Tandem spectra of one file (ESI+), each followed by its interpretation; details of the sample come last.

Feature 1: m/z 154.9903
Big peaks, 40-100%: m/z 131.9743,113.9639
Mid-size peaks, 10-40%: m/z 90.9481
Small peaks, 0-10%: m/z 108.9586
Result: Reads as inorganic or metal-containing ion. RT = 5.0 min

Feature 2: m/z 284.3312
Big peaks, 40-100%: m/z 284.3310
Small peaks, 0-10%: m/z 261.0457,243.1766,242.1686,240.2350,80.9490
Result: Ion formula probably C19H42N+. A better scan would help confirm this. RT = 5.1 min

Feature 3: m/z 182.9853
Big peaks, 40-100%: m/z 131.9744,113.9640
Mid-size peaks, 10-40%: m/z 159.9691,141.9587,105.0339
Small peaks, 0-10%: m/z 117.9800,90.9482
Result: Reads as inorganic or metal-containing ion. RT = 5.1 min

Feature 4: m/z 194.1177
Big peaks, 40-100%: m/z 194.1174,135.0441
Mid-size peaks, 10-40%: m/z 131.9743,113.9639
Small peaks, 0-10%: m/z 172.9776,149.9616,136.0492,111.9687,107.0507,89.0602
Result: Likely formula C11H16NO2 ([M]+, ion C11H16NO2+). RT = 5.1 min.
Structure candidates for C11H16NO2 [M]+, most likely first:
  (4-carboxyphenyl)methyl-trimethylazanium, C[N+](C)(C)Cc1ccc(C(=O)O)cc1: 59%
  not listed: 41%
Fragment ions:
  194.1174 = precursor
  135.0441 = C8H7O2+ (loss of C3H9N)

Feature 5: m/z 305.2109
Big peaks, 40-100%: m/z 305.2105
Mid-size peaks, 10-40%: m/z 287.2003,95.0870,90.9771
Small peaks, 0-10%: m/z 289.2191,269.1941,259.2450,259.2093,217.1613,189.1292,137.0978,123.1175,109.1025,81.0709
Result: Likely formula C19H28O3 ([M+H]+, ion C19H29O3+). RT = 5.1 min

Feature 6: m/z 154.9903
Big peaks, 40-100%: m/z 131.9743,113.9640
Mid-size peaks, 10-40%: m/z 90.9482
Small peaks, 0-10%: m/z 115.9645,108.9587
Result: Reads as inorganic or metal-containing ion. RT = 5.1 min

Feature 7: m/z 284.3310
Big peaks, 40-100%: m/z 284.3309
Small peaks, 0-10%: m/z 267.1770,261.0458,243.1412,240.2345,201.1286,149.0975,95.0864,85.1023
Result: Ion formula probably C19H42N+. A better scan would help confirm this. RT = 5.2 min

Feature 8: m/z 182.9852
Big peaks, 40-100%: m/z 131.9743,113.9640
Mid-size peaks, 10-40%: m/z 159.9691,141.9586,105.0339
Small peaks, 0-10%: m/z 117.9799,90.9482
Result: Reads as inorganic or metal-containing ion. RT = 5.2 min

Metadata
Listed for the study as a whole: Homo sapiens, environmental samples
Acquired on: Orbitrap (Q-Exactive)
Preparation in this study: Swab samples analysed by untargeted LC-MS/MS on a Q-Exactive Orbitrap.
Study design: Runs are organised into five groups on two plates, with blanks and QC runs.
Material: swab
